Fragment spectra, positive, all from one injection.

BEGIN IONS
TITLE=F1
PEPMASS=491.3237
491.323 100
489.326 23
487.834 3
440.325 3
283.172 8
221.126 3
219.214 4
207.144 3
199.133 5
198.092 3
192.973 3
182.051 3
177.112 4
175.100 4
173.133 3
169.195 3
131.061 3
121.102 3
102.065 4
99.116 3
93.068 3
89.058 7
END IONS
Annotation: Composition C29H44N2NaO3+; not identified further. This ion alone may not settle the call. RT = 7.4 min

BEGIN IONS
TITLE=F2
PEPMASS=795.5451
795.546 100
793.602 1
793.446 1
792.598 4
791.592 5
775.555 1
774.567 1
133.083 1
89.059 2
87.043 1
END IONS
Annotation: Best ion formula, uncertain: C39H80NaO14+. This ion alone may not settle the call. RT = 6.8 min

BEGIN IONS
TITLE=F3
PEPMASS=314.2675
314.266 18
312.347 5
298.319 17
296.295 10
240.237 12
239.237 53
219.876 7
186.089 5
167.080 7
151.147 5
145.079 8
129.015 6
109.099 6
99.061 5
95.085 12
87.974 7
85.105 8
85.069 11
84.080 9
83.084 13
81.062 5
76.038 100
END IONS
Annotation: Tentatively N-palmitoylglycine, CCCCCCCCCCCCCCCC(=O)NCC(=O)O or a related isomer (C18H35NO3, [M+H]+). Likely class: Carboxylic acids and derivatives. This scan alone may not settle the call. RT = 6.8 min.
Possible structures for C18H35NO3 [M+H]+ (probability): N-palmitoylglycine, CCCCCCCCCCCCCCCC(=O)NCC(=O)O: 52% | other: 48%
Annotated peaks: m/z 314.266 C18H36NO3+ precursor | m/z 239.237 C16H31O+ (C2H5NO2 lost) | m/z 151.147 C11H19+ | m/z 109.099 C8H13+ | m/z 95.085 C7H11+ | m/z 84.080 C5H10N+ | m/z 83.084 C6H11+ | m/z 76.038 C2H6NO2+

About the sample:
Organism: Homo sapiens
MS platform: maXis
Study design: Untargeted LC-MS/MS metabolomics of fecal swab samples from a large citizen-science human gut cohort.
Material: feces
Extract: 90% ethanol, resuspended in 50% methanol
Clinical group: unhealthy (not otherwise specified)
Title: AmericanGut3K dataset
Accession: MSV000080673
